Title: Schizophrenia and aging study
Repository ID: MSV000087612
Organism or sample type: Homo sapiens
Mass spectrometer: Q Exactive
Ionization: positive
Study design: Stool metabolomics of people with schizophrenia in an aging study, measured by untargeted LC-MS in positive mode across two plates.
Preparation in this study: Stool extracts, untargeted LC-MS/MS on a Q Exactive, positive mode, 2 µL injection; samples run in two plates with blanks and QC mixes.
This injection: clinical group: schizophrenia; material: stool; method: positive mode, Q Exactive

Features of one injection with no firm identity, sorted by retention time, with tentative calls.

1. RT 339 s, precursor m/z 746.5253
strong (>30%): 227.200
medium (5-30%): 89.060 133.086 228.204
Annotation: [M+NH4]+ of C36H72O14; probably CCCCCCCCCCCC(=O)OCCOCCOCCOCCOCCOCCOCCOCCOCCOCCOCCOCCO or a near isomer.
Chance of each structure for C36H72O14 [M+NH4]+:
- CCCCCCCCCCCC(=O)OCCOCCOCCOCCOCCOCCOCCOCCOCCOCCOCCOCCO 0.71
- other 0.29
Peaks:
- 89.060 C4H9O2+
- 133.086 C6H13O3+
- 227.200 C14H27O2+

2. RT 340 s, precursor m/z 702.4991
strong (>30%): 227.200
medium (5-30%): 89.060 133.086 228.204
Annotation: [M+NH4]+ of C34H68O13; probably CCCCCCCCCCCC(=O)OCCOCCOCCOCCOCCOCCOCCOCCOCCOCCOCCO or a near isomer.
Chance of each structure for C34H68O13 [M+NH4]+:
- CCCCCCCCCCCC(=O)OCCOCCOCCOCCOCCOCCOCCOCCOCCOCCOCCO 0.75
- other 0.25
Peaks:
- 89.060 C4H9O2+
- 133.086 C6H13O3+
- 227.200 C14H27O2+

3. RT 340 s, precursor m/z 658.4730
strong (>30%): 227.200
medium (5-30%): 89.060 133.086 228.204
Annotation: Tentatively CCCCCCCCCCCC(=O)OCCOCCOCCOCCOCCOCCOCCOCCOCCOCCO or a related isomer (C32H64O12, [M+NH4]+).
Chance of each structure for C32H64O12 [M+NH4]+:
- CCCCCCCCCCCC(=O)OCCOCCOCCOCCOCCOCCOCCOCCOCCOCCO 0.69
- other 0.31
Peaks:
- 89.060 C4H9O2+
- 133.086 C6H13O3+
- 227.200 C14H27O2+

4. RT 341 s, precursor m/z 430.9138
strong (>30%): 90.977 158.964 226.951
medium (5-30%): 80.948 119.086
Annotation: Likely salt cluster ion: C6H6O12Na7+.

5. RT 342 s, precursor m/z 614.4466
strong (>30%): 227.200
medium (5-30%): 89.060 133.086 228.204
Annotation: Tentatively CCCCCCCCCCCC(=O)OCCOCCOCCOCCOCCOCCOCCOCCOCCO or a related isomer (C30H60O11, [M+NH4]+). Likely class: Fatty Acyls.
Chance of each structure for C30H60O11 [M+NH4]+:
- CCCCCCCCCCCC(=O)OCCOCCOCCOCCOCCOCCOCCOCCOCCO 0.62
- other 0.38
Peaks:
- 89.060 C4H9O2+
- 133.086 C6H13O3+
- 227.200 C14H27O2+

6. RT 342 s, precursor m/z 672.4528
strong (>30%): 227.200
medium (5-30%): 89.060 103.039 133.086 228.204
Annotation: [M+NH4]+ of C32H62O13; probably CCCCCCCCCCCC(=O)OCCOCCOCCOCCOCCOCCOCCOCCOCCOCC(=O)O or a near isomer.
Chance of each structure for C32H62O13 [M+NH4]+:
- CCCCCCCCCCCC(=O)OCCOCCOCCOCCOCCOCCOCCOCCOCCOCC(=O)O 0.74
- other 0.26
Peaks:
- 89.060 C4H9O2+
- 103.039 C4H7O3+
- 133.086 C6H13O3+
- 227.200 C14H27O2+

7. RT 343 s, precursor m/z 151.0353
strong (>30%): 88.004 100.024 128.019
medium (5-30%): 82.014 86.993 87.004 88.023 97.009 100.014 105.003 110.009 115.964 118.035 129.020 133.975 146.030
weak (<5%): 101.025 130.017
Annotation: Likely magnesium adduct ion: MgC5H7N2O2+.

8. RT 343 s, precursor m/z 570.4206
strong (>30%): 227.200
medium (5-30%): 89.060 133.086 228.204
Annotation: [M+NH4]+ of C28H56O10; probably CCCCCCCCCCCC(=O)OCCOCCOCCOCCOCCOCCOCCOCCO or a near isomer. Likely class: Fatty Acyls.
Chance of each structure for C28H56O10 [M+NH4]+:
- CCCCCCCCCCCC(=O)OCCOCCOCCOCCOCCOCCOCCOCCO 0.76
- other 0.24
Peaks:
- 89.060 C4H9O2+
- 133.086 C6H13O3+
- 227.200 C14H27O2+

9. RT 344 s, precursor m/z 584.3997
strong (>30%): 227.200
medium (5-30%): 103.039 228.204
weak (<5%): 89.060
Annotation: Tentatively CCCCCCCCCCCC(=O)OCCOCCOCCOCCOCCOCCOCCOCC(=O)O or a related isomer (C28H54O11, [M+NH4]+).
Chance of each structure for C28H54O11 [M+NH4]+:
- CCCCCCCCCCCC(=O)OCCOCCOCCOCCOCCOCCOCCOCC(=O)O 0.53
- CCCCCCCCCCCC(=O)OCCOC(=O)COCCOCCOCCOCCOCCOCCO (in silico) 0.04
- other 0.43
Peaks:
- 89.060 C4H9O2+
- 103.039 C4H7O3+
- 227.200 C14H27O2+

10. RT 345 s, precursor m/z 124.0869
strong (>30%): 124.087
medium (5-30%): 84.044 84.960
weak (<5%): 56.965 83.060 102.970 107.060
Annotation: Best ion formula, uncertain: C6H10N3+. The call may need more than this one scan.

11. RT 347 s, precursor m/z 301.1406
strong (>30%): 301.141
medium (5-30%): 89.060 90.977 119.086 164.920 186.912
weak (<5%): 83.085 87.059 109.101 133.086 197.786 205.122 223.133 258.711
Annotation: Best ion formula, uncertain: C16H22NaO4+. A better scan would help confirm this.

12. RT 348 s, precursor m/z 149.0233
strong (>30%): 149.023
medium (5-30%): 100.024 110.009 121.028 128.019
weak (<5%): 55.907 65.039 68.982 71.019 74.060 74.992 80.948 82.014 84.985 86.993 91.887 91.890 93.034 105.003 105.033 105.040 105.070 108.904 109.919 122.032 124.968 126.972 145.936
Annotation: The ion is C8H5O3+. Possibly formed in the source.

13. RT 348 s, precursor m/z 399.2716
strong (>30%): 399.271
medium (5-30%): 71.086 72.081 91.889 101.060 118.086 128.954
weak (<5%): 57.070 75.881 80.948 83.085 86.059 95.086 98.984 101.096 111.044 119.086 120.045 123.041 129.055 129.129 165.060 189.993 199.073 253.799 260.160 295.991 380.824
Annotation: Best ion formula, uncertain: C20H40NaO6+. This ion alone may not settle the call.

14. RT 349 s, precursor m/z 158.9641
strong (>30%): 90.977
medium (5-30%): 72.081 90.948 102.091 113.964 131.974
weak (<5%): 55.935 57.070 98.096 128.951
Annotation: Likely inorganic or metal-containing ion. A better scan would help confirm this.

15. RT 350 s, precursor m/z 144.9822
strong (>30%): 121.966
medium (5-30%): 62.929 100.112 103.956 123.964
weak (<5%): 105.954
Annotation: Likely inorganic or metal-containing ion.
